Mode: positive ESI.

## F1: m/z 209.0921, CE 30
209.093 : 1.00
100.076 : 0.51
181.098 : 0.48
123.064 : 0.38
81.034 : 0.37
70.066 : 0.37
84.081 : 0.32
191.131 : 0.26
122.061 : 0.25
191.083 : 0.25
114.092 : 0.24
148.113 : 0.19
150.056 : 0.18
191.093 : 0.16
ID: Likely formula C10H12N2O3 ([M+H]+, ion C10H13N2O3+). (p = 0.75).
Peak assignments: 70.066 = C4H8N+ (C6H5NO3 lost) | 81.034 = C5H5O+ (C5H8N2O2 lost) | 84.081 = C5H10N+ (C5H3NO3 lost) | 100.076 = C5H10NO+ (C5H3NO2 lost) | 122.061 = C7H8NO+ (C3H5NO2 lost) | 150.056 = C8H8NO2+ (C2H5NO lost) | 181.098 = C9H13N2O2+ (CO lost) | 191.083 = C10H11N2O2+ (H2O lost) | 209.093 = precursor

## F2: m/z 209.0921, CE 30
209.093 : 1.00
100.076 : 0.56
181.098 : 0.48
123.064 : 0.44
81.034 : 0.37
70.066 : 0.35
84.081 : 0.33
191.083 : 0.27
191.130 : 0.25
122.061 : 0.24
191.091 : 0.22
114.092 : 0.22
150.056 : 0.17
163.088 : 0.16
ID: Likely formula C10H12N2O3 ([M+H]+, ion C10H13N2O3+). (p = 0.81).
Peak assignments: 70.066 = C4H8N+ (C6H5NO3 lost) | 81.034 = C5H5O+ (C5H8N2O2 lost) | 84.081 = C5H10N+ (C5H3NO3 lost) | 100.076 = C5H10NO+ (C5H3NO2 lost) | 122.061 = C7H8NO+ (C3H5NO2 lost) | 150.056 = C8H8NO2+ (C2H5NO lost) | 163.088 = C9H11N2O+ (CH2O2 lost) | 181.098 = C9H13N2O2+ (CO lost) | 191.083 = C10H11N2O2+ (H2O lost) | 209.093 = precursor

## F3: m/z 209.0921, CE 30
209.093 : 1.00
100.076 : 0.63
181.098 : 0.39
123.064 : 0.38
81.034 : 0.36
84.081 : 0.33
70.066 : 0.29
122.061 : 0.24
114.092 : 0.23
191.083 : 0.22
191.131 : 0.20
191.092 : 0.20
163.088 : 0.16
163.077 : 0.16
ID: Likely formula C10H12N2O3 ([M+H]+, ion C10H13N2O3+). (p = 0.81).
Peak assignments: 70.066 = C4H8N+ (C6H5NO3 lost) | 81.034 = C5H5O+ (C5H8N2O2 lost) | 84.081 = C5H10N+ (C5H3NO3 lost) | 100.076 = C5H10NO+ (C5H3NO2 lost) | 122.061 = C7H8NO+ (C3H5NO2 lost) | 163.088 = C9H11N2O+ (CH2O2 lost) | 181.098 = C9H13N2O2+ (CO lost) | 191.083 = C10H11N2O2+ (H2O lost) | 209.093 = precursor

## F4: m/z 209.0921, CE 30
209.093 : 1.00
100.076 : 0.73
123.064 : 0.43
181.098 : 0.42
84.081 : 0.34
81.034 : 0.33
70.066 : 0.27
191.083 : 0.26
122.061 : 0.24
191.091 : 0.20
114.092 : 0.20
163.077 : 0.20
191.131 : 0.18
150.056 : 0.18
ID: Likely formula C10H12N2O3 ([M+H]+, ion C10H13N2O3+). (p = 0.75).
Peak assignments: 70.066 = C4H8N+ (C6H5NO3 lost) | 81.034 = C5H5O+ (C5H8N2O2 lost) | 84.081 = C5H10N+ (C5H3NO3 lost) | 100.076 = C5H10NO+ (C5H3NO2 lost) | 122.061 = C7H8NO+ (C3H5NO2 lost) | 150.056 = C8H8NO2+ (C2H5NO lost) | 181.098 = C9H13N2O2+ (CO lost) | 191.083 = C10H11N2O2+ (H2O lost) | 209.093 = precursor

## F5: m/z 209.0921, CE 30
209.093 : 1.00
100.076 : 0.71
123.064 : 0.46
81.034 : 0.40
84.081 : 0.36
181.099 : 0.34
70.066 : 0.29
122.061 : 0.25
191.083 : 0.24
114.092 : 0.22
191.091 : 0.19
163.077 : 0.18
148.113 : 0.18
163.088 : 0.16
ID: Likely formula C10H12N2O3 ([M+H]+, ion C10H13N2O3+). (p = 0.81).
Peak assignments: 70.066 = C4H8N+ (C6H5NO3 lost) | 81.034 = C5H5O+ (C5H8N2O2 lost) | 84.081 = C5H10N+ (C5H3NO3 lost) | 100.076 = C5H10NO+ (C5H3NO2 lost) | 122.061 = C7H8NO+ (C3H5NO2 lost) | 163.088 = C9H11N2O+ (CH2O2 lost) | 181.099 = C9H13N2O2+ (CO lost) | 191.083 = C10H11N2O2+ (H2O lost) | 209.093 = precursor

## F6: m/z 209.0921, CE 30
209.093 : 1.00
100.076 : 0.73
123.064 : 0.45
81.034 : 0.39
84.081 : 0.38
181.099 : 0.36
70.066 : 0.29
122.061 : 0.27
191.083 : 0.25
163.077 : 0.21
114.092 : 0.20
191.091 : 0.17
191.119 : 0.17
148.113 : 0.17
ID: Likely formula C10H12N2O3 ([M+H]+, ion C10H13N2O3+). (p = 0.75).
Peak assignments: 70.066 = C4H8N+ (C6H5NO3 lost) | 81.034 = C5H5O+ (C5H8N2O2 lost) | 84.081 = C5H10N+ (C5H3NO3 lost) | 100.076 = C5H10NO+ (C5H3NO2 lost) | 122.061 = C7H8NO+ (C3H5NO2 lost) | 181.099 = C9H13N2O2+ (CO lost) | 191.083 = C10H11N2O2+ (H2O lost) | 209.093 = precursor

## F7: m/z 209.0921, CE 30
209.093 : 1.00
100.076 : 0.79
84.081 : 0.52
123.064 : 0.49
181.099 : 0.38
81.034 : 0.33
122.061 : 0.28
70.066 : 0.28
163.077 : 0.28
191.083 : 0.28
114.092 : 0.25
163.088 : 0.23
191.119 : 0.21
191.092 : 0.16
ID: Likely formula C10H12N2O3 ([M+H]+, ion C10H13N2O3+). (p = 0.80).
Peak assignments: 70.066 = C4H8N+ (C6H5NO3 lost) | 81.034 = C5H5O+ (C5H8N2O2 lost) | 84.081 = C5H10N+ (C5H3NO3 lost) | 100.076 = C5H10NO+ (C5H3NO2 lost) | 122.061 = C7H8NO+ (C3H5NO2 lost) | 163.088 = C9H11N2O+ (CH2O2 lost) | 181.099 = C9H13N2O2+ (CO lost) | 191.083 = C10H11N2O2+ (H2O lost) | 209.093 = precursor

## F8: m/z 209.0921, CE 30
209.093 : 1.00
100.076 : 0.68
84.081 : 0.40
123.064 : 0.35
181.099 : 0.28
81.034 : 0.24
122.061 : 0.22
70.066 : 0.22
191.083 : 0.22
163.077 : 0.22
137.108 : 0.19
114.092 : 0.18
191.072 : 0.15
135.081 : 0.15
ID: Likely formula C10H12N2O3 ([M+H]+, ion C10H13N2O3+). (p = 0.77).
Peak assignments: 70.066 = C4H8N+ (C6H5NO3 lost) | 81.034 = C5H5O+ (C5H8N2O2 lost) | 84.081 = C5H10N+ (C5H3NO3 lost) | 100.076 = C5H10NO+ (C5H3NO2 lost) | 122.061 = C7H8NO+ (C3H5NO2 lost) | 135.081 = C9H11O+ (CH2N2O2 lost) | 137.108 = C8H13N2+ (C2O3 lost) | 181.099 = C9H13N2O2+ (CO lost) | 191.083 = C10H11N2O2+ (H2O lost) | 209.093 = precursor

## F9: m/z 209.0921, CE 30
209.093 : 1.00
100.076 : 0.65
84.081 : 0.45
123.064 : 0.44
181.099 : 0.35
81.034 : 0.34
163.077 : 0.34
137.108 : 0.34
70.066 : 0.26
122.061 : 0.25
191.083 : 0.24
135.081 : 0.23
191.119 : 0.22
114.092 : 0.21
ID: Likely formula C10H12N2O3 ([M+H]+, ion C10H13N2O3+). (p = 0.77).
Peak assignments: 70.066 = C4H8N+ (C6H5NO3 lost) | 81.034 = C5H5O+ (C5H8N2O2 lost) | 84.081 = C5H10N+ (C5H3NO3 lost) | 100.076 = C5H10NO+ (C5H3NO2 lost) | 122.061 = C7H8NO+ (C3H5NO2 lost) | 135.081 = C9H11O+ (CH2N2O2 lost) | 137.108 = C8H13N2+ (C2O3 lost) | 181.099 = C9H13N2O2+ (CO lost) | 191.083 = C10H11N2O2+ (H2O lost) | 209.093 = precursor

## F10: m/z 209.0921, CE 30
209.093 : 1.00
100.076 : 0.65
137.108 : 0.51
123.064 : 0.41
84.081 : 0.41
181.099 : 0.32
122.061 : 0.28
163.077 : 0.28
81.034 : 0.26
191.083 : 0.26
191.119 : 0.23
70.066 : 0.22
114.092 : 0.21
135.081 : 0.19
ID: Likely formula C10H12N2O3 ([M+H]+, ion C10H13N2O3+). (p = 0.77).
Peak assignments: 70.066 = C4H8N+ (C6H5NO3 lost) | 81.034 = C5H5O+ (C5H8N2O2 lost) | 84.081 = C5H10N+ (C5H3NO3 lost) | 100.076 = C5H10NO+ (C5H3NO2 lost) | 122.061 = C7H8NO+ (C3H5NO2 lost) | 135.081 = C9H11O+ (CH2N2O2 lost) | 137.108 = C8H13N2+ (C2O3 lost) | 181.099 = C9H13N2O2+ (CO lost) | 191.083 = C10H11N2O2+ (H2O lost) | 209.093 = precursor

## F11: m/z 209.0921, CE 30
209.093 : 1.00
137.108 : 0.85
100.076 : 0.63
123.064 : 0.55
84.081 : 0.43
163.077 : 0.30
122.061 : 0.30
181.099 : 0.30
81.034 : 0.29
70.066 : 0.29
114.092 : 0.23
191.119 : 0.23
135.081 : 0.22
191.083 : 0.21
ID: Likely formula C10H12N2O3 ([M+H]+, ion C10H13N2O3+). (p = 0.77).
Peak assignments: 70.066 = C4H8N+ (C6H5NO3 lost) | 81.034 = C5H5O+ (C5H8N2O2 lost) | 84.081 = C5H10N+ (C5H3NO3 lost) | 100.076 = C5H10NO+ (C5H3NO2 lost) | 122.061 = C7H8NO+ (C3H5NO2 lost) | 135.081 = C9H11O+ (CH2N2O2 lost) | 137.108 = C8H13N2+ (C2O3 lost) | 181.099 = C9H13N2O2+ (CO lost) | 191.083 = C10H11N2O2+ (H2O lost) | 209.093 = precursor

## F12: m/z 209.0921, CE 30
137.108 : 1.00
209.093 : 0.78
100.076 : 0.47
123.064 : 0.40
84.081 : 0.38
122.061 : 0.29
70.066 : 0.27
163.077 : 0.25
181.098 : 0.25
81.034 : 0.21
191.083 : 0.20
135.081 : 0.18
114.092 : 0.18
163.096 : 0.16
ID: Likely formula C10H12N2O3 ([M+H]+, ion C10H13N2O3+). (p = 0.77).
Peak assignments: 70.066 = C4H8N+ (C6H5NO3 lost) | 81.034 = C5H5O+ (C5H8N2O2 lost) | 84.081 = C5H10N+ (C5H3NO3 lost) | 100.076 = C5H10NO+ (C5H3NO2 lost) | 122.061 = C7H8NO+ (C3H5NO2 lost) | 135.081 = C9H11O+ (CH2N2O2 lost) | 137.108 = C8H13N2+ (C2O3 lost) | 181.098 = C9H13N2O2+ (CO lost) | 191.083 = C10H11N2O2+ (H2O lost) | 209.093 = precursor

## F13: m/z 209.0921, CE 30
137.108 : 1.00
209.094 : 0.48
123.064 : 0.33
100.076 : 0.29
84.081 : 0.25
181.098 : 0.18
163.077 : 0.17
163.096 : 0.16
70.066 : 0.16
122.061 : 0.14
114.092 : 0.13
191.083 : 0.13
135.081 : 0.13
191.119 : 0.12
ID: Ion formula probably C10H13N2O3+. (p = 0.87).
Peak assignments: 70.066 = C4H8N+ (C6H5NO3 lost) | 84.081 = C5H10N+ (C5H3NO3 lost) | 100.076 = C5H10NO+ (C5H3NO2 lost) | 122.061 = C7H8NO+ (C3H5NO2 lost) | 135.081 = C9H11O+ (CH2N2O2 lost) | 137.108 = C8H13N2+ (C2O3 lost) | 181.098 = C9H13N2O2+ (CO lost) | 191.083 = C10H11N2O2+ (H2O lost) | 209.094 = precursor
Structure candidates for C10H12N2O3 [M+H]+, most likely first: 5-formyl-2-(2-methylpropyl)pyrimidine-4-carboxylic acid, CC(C)Cc1ncc(C=O)c(C(=O)O)n1 0.05 | Cc1cc2c(c(=O)[nH]1)NC(=O)OC2(C)C 0.04 | 2-hydroxy-3-(6-propylpyrimidin-4-yl)prop-2-enoic acid, CCCc1cc(C=C(O)C(=O)O)ncn1 0.04 | none of these 0.87

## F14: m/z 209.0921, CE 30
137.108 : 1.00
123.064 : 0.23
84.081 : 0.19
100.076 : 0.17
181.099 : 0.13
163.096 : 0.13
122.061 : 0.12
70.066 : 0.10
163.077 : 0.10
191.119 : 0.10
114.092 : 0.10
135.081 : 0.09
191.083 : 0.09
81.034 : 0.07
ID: Ion formula probably C10H13N2O3+. (p = 0.87).
Peak assignments: 70.066 = C4H8N+ (C6H5NO3 lost) | 81.034 = C5H5O+ (C5H8N2O2 lost) | 84.081 = C5H10N+ (C5H3NO3 lost) | 100.076 = C5H10NO+ (C5H3NO2 lost) | 122.061 = C7H8NO+ (C3H5NO2 lost) | 135.081 = C9H11O+ (CH2N2O2 lost) | 137.108 = C8H13N2+ (C2O3 lost) | 181.099 = C9H13N2O2+ (CO lost) | 191.083 = C10H11N2O2+ (H2O lost)
Structure candidates for C10H12N2O3 [M+H]+, most likely first: 5-formyl-2-(2-methylpropyl)pyrimidine-4-carboxylic acid, CC(C)Cc1ncc(C=O)c(C(=O)O)n1 0.05 | Cc1cc2c(c(=O)[nH]1)NC(=O)OC2(C)C 0.04 | 2-hydroxy-3-(6-propylpyrimidin-4-yl)prop-2-enoic acid, CCCc1cc(C=C(O)C(=O)O)ncn1 0.04 | none of these 0.87

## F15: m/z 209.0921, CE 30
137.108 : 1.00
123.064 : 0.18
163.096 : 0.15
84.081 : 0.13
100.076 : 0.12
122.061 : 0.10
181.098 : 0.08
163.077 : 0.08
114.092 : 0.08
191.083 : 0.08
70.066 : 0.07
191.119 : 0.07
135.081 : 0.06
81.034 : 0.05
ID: Ion formula probably C10H13N2O3+. (p = 0.87).
Peak assignments: 70.066 = C4H8N+ (C6H5NO3 lost) | 81.034 = C5H5O+ (C5H8N2O2 lost) | 84.081 = C5H10N+ (C5H3NO3 lost) | 100.076 = C5H10NO+ (C5H3NO2 lost) | 122.061 = C7H8NO+ (C3H5NO2 lost) | 135.081 = C9H11O+ (CH2N2O2 lost) | 137.108 = C8H13N2+ (C2O3 lost) | 181.098 = C9H13N2O2+ (CO lost) | 191.083 = C10H11N2O2+ (H2O lost)
Structure candidates for C10H12N2O3 [M+H]+, most likely first: 5-formyl-2-(2-methylpropyl)pyrimidine-4-carboxylic acid, CC(C)Cc1ncc(C=O)c(C(=O)O)n1 0.05 | Cc1cc2c(c(=O)[nH]1)NC(=O)OC2(C)C 0.04 | 2-hydroxy-3-(6-propylpyrimidin-4-yl)prop-2-enoic acid, CCCc1cc(C=C(O)C(=O)O)ncn1 0.04 | none of these 0.87

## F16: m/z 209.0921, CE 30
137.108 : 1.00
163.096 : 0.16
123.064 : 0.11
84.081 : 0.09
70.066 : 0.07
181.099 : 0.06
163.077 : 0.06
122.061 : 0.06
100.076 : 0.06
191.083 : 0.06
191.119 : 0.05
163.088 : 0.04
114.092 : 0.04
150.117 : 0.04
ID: Ion formula probably C10H13N2O3+. (p = 0.87).
Peak assignments: 70.066 = C4H8N+ (C6H5NO3 lost) | 84.081 = C5H10N+ (C5H3NO3 lost) | 100.076 = C5H10NO+ (C5H3NO2 lost) | 122.061 = C7H8NO+ (C3H5NO2 lost) | 137.108 = C8H13N2+ (C2O3 lost) | 163.088 = C9H11N2O+ (CH2O2 lost) | 181.099 = C9H13N2O2+ (CO lost) | 191.083 = C10H11N2O2+ (H2O lost)
Structure candidates for C10H12N2O3 [M+H]+, most likely first: 5-formyl-2-(2-methylpropyl)pyrimidine-4-carboxylic acid, CC(C)Cc1ncc(C=O)c(C(=O)O)n1 0.05 | Cc1cc2c(c(=O)[nH]1)NC(=O)OC2(C)C 0.04 | 2-hydroxy-3-(6-propylpyrimidin-4-yl)prop-2-enoic acid, CCCc1cc(C=C(O)C(=O)O)ncn1 0.04 | none of these 0.87

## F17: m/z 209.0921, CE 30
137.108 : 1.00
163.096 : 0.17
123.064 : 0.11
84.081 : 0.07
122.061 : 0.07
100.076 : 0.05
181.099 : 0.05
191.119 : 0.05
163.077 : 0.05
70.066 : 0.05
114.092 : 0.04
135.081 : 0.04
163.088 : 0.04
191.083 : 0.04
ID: Ion formula probably C10H13N2O3+. (p = 0.87).
Peak assignments: 70.066 = C4H8N+ (C6H5NO3 lost) | 84.081 = C5H10N+ (C5H3NO3 lost) | 100.076 = C5H10NO+ (C5H3NO2 lost) | 122.061 = C7H8NO+ (C3H5NO2 lost) | 135.081 = C9H11O+ (CH2N2O2 lost) | 137.108 = C8H13N2+ (C2O3 lost) | 163.088 = C9H11N2O+ (CH2O2 lost) | 181.099 = C9H13N2O2+ (CO lost)
Structure candidates for C10H12N2O3 [M+H]+, most likely first: 5-formyl-2-(2-methylpropyl)pyrimidine-4-carboxylic acid, CC(C)Cc1ncc(C=O)c(C(=O)O)n1 0.05 | Cc1cc2c(c(=O)[nH]1)NC(=O)OC2(C)C 0.04 | 2-hydroxy-3-(6-propylpyrimidin-4-yl)prop-2-enoic acid, CCCc1cc(C=C(O)C(=O)O)ncn1 0.04 | none of these 0.87

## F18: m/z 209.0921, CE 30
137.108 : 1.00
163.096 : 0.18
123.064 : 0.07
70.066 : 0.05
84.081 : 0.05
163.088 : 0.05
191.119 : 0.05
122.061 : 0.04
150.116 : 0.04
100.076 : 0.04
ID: Ion formula probably C10H13N2O3+. (p = 0.87).
Peak assignments: 70.066 = C4H8N+ (C6H5NO3 lost) | 84.081 = C5H10N+ (C5H3NO3 lost) | 122.061 = C7H8NO+ (C3H5NO2 lost) | 137.108 = C8H13N2+ (C2O3 lost) | 163.088 = C9H11N2O+ (CH2O2 lost)
Structure candidates for C10H12N2O3 [M+H]+, most likely first: 5-formyl-2-(2-methylpropyl)pyrimidine-4-carboxylic acid, CC(C)Cc1ncc(C=O)c(C(=O)O)n1 0.05 | Cc1cc2c(c(=O)[nH]1)NC(=O)OC2(C)C 0.04 | 2-hydroxy-3-(6-propylpyrimidin-4-yl)prop-2-enoic acid, CCCc1cc(C=C(O)C(=O)O)ncn1 0.04 | none of these 0.87

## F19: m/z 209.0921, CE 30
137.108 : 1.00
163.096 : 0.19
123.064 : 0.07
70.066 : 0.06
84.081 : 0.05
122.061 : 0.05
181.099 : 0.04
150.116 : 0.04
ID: Ion formula probably C10H13N2O3+. This scan alone may not settle the call. (p = 0.83).
Peak assignments: 70.066 = C4H8N+ (C6H5NO3 lost) | 84.081 = C5H10N+ (C5H3NO3 lost) | 122.061 = C7H8NO+ (C3H5NO2 lost) | 137.108 = C8H13N2+ (C2O3 lost) | 181.099 = C9H13N2O2+ (CO lost)
Structure candidates for C10H12N2O3 [M+H]+, most likely first: 5-formyl-2-(2-methylpropyl)pyrimidine-4-carboxylic acid, CC(C)Cc1ncc(C=O)c(C(=O)O)n1 0.04 | Cc1cc2c(c(=O)[nH]1)NC(=O)OC2(C)C 0.03 | 2-hydroxy-3-(6-propylpyrimidin-4-yl)prop-2-enoic acid, CCCc1cc(C=C(O)C(=O)O)ncn1 0.03 | none of these 0.90

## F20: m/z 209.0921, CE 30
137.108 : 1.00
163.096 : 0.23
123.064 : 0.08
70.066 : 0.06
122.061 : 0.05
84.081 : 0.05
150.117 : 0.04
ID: Ion formula probably C10H13N2O3+. This scan alone may not settle the call. (p = 0.84).
Peak assignments: 70.066 = C4H8N+ (C6H5NO3 lost) | 84.081 = C5H10N+ (C5H3NO3 lost) | 122.061 = C7H8NO+ (C3H5NO2 lost) | 137.108 = C8H13N2+ (C2O3 lost)
Structure candidates for C10H12N2O3 [M+H]+, most likely first: 5-formyl-2-(2-methylpropyl)pyrimidine-4-carboxylic acid, CC(C)Cc1ncc(C=O)c(C(=O)O)n1 0.04 | Cc1cc2c(c(=O)[nH]1)NC(=O)OC2(C)C 0.03 | 2-hydroxy-3-(6-propylpyrimidin-4-yl)prop-2-enoic acid, CCCc1cc(C=C(O)C(=O)O)ncn1 0.03 | none of these 0.90

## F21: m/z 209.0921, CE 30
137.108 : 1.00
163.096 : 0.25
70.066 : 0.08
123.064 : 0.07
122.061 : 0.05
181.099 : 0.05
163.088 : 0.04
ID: Likely formula C10H12N2O3 ([M+H]+, ion C10H13N2O3+). (p = 0.72).
Peak assignments: 70.066 = C4H8N+ (C6H5NO3 lost) | 122.061 = C7H8NO+ (C3H5NO2 lost) | 137.108 = C8H13N2+ (C2O3 lost) | 181.099 = C9H13N2O2+ (CO lost)

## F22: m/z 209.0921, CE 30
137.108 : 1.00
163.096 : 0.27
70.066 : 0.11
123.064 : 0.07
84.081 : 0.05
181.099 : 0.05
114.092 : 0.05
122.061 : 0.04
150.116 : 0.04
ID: Ion formula probably C10H13N2O3+. (p = 0.87).
Peak assignments: 70.066 = C4H8N+ (C6H5NO3 lost) | 84.081 = C5H10N+ (C5H3NO3 lost) | 122.061 = C7H8NO+ (C3H5NO2 lost) | 137.108 = C8H13N2+ (C2O3 lost) | 181.099 = C9H13N2O2+ (CO lost)
Structure candidates for C10H12N2O3 [M+H]+, most likely first: 5-formyl-2-(2-methylpropyl)pyrimidine-4-carboxylic acid, CC(C)Cc1ncc(C=O)c(C(=O)O)n1 0.05 | Cc1cc2c(c(=O)[nH]1)NC(=O)OC2(C)C 0.04 | 2-hydroxy-3-(6-propylpyrimidin-4-yl)prop-2-enoic acid, CCCc1cc(C=C(O)C(=O)O)ncn1 0.04 | none of these 0.87

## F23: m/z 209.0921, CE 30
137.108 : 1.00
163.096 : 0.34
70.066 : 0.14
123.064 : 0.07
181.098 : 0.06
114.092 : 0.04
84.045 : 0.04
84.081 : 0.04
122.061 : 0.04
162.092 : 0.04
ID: Likely formula C10H12N2O3 ([M+H]+, ion C10H13N2O3+). (p = 0.72).
Peak assignments: 70.066 = C4H8N+ (C6H5NO3 lost) | 84.045 = C4H6NO+ (C6H7NO2 lost) | 84.081 = C5H10N+ (C5H3NO3 lost) | 122.061 = C7H8NO+ (C3H5NO2 lost) | 137.108 = C8H13N2+ (C2O3 lost) | 181.098 = C9H13N2O2+ (CO lost)

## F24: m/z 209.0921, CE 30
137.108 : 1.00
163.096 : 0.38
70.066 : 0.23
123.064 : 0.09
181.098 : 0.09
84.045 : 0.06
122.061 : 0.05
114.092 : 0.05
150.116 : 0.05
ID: Ion formula probably C10H13N2O3+. (p = 0.87).
Peak assignments: 70.066 = C4H8N+ (C6H5NO3 lost) | 84.045 = C4H6NO+ (C6H7NO2 lost) | 122.061 = C7H8NO+ (C3H5NO2 lost) | 137.108 = C8H13N2+ (C2O3 lost) | 181.098 = C9H13N2O2+ (CO lost)
Structure candidates for C10H12N2O3 [M+H]+, most likely first: 5-formyl-2-(2-methylpropyl)pyrimidine-4-carboxylic acid, CC(C)Cc1ncc(C=O)c(C(=O)O)n1 0.05 | Cc1cc2c(c(=O)[nH]1)NC(=O)OC2(C)C 0.04 | 2-hydroxy-3-(6-propylpyrimidin-4-yl)prop-2-enoic acid, CCCc1cc(C=C(O)C(=O)O)ncn1 0.04 | none of these 0.87

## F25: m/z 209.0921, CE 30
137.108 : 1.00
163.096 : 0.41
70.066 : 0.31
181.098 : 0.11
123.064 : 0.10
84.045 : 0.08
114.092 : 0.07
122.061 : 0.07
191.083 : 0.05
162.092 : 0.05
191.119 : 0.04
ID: Ion formula probably C10H13N2O3+. (p = 0.87).
Peak assignments: 70.066 = C4H8N+ (C6H5NO3 lost) | 84.045 = C4H6NO+ (C6H7NO2 lost) | 122.061 = C7H8NO+ (C3H5NO2 lost) | 137.108 = C8H13N2+ (C2O3 lost) | 181.098 = C9H13N2O2+ (CO lost) | 191.083 = C10H11N2O2+ (H2O lost)
Structure candidates for C10H12N2O3 [M+H]+, most likely first: 5-formyl-2-(2-methylpropyl)pyrimidine-4-carboxylic acid, CC(C)Cc1ncc(C=O)c(C(=O)O)n1 0.05 | Cc1cc2c(c(=O)[nH]1)NC(=O)OC2(C)C 0.04 | 2-hydroxy-3-(6-propylpyrimidin-4-yl)prop-2-enoic acid, CCCc1cc(C=C(O)C(=O)O)ncn1 0.04 | none of these 0.87

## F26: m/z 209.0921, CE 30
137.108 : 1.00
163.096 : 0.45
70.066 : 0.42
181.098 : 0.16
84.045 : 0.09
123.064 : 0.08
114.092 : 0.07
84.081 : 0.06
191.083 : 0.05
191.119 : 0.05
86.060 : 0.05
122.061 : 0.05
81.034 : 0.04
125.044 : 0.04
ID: Ion formula probably C10H13N2O3+. This scan alone may not settle the call. (p = 0.82).
Peak assignments: 70.066 = C4H8N+ (C6H5NO3 lost) | 81.034 = C5H5O+ (C5H8N2O2 lost) | 84.045 = C4H6NO+ (C6H7NO2 lost) | 84.081 = C5H10N+ (C5H3NO3 lost) | 86.060 = C4H8NO+ (C6H5NO2 lost) | 122.061 = C7H8NO+ (C3H5NO2 lost) | 137.108 = C8H13N2+ (C2O3 lost) | 181.098 = C9H13N2O2+ (CO lost) | 191.083 = C10H11N2O2+ (H2O lost)
Structure candidates for C10H12N2O3 [M+H]+, most likely first: 5-formyl-2-(2-methylpropyl)pyrimidine-4-carboxylic acid, CC(C)Cc1ncc(C=O)c(C(=O)O)n1 0.04 | Cc1cc2c(c(=O)[nH]1)NC(=O)OC2(C)C 0.03 | 2-hydroxy-3-(6-propylpyrimidin-4-yl)prop-2-enoic acid, CCCc1cc(C=C(O)C(=O)O)ncn1 0.03 | none of these 0.90

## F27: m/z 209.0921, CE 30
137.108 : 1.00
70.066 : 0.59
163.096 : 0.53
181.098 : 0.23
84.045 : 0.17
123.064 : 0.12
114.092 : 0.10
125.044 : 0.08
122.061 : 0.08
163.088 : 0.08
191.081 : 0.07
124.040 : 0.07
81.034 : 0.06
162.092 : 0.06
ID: Ion formula probably C10H13N2O3+. This scan alone may not settle the call. (p = 0.85).
Peak assignments: 70.066 = C4H8N+ (C6H5NO3 lost) | 81.034 = C5H5O+ (C5H8N2O2 lost) | 84.045 = C4H6NO+ (C6H7NO2 lost) | 122.061 = C7H8NO+ (C3H5NO2 lost) | 124.040 = C6H6NO2+ (C4H7NO lost) | 137.108 = C8H13N2+ (C2O3 lost) | 163.088 = C9H11N2O+ (CH2O2 lost) | 181.098 = C9H13N2O2+ (CO lost)
Structure candidates for C10H12N2O3 [M+H]+, most likely first: 5-formyl-2-(2-methylpropyl)pyrimidine-4-carboxylic acid, CC(C)Cc1ncc(C=O)c(C(=O)O)n1 0.04 | Cc1cc2c(c(=O)[nH]1)NC(=O)OC2(C)C 0.03 | 2-hydroxy-3-(6-propylpyrimidin-4-yl)prop-2-enoic acid, CCCc1cc(C=C(O)C(=O)O)ncn1 0.03 | none of these 0.90

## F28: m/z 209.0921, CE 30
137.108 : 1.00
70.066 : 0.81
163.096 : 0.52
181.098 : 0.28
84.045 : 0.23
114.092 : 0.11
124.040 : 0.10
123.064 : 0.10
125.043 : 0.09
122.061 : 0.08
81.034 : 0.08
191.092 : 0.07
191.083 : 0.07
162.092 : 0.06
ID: Ion formula probably C10H13N2O3+. This scan alone may not settle the call. (p = 0.84).
Peak assignments: 70.066 = C4H8N+ (C6H5NO3 lost) | 81.034 = C5H5O+ (C5H8N2O2 lost) | 84.045 = C4H6NO+ (C6H7NO2 lost) | 122.061 = C7H8NO+ (C3H5NO2 lost) | 124.040 = C6H6NO2+ (C4H7NO lost) | 137.108 = C8H13N2+ (C2O3 lost) | 181.098 = C9H13N2O2+ (CO lost) | 191.083 = C10H11N2O2+ (H2O lost)
Structure candidates for C10H12N2O3 [M+H]+, most likely first: 5-formyl-2-(2-methylpropyl)pyrimidine-4-carboxylic acid, CC(C)Cc1ncc(C=O)c(C(=O)O)n1 0.04 | Cc1cc2c(c(=O)[nH]1)NC(=O)OC2(C)C 0.03 | 2-hydroxy-3-(6-propylpyrimidin-4-yl)prop-2-enoic acid, CCCc1cc(C=C(O)C(=O)O)ncn1 0.03 | none of these 0.90

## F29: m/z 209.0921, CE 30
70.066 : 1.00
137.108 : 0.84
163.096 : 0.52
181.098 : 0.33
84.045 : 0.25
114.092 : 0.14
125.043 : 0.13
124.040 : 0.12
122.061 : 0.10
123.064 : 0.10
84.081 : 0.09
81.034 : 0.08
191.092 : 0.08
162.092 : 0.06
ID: Likely formula C10H12N2O3 ([M+H]+, ion C10H13N2O3+). This scan alone may not settle the call. (p = 0.71).
Peak assignments: 70.066 = C4H8N+ (C6H5NO3 lost) | 81.034 = C5H5O+ (C5H8N2O2 lost) | 84.045 = C4H6NO+ (C6H7NO2 lost) | 84.081 = C5H10N+ (C5H3NO3 lost) | 122.061 = C7H8NO+ (C3H5NO2 lost) | 124.040 = C6H6NO2+ (C4H7NO lost) | 137.108 = C8H13N2+ (C2O3 lost) | 181.098 = C9H13N2O2+ (CO lost)

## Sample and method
MS platform: Thermo Orbitrap Exploris 480
Sample: material: feces; extract: 50% methanol, C18 solid phase extraction; clinical group: healthy control; sample source: Fecal sample; chromatography: Reversed phase; CORTECS UPLC T3 (50 x 2.1mm, 1.6um); condition: Control
Data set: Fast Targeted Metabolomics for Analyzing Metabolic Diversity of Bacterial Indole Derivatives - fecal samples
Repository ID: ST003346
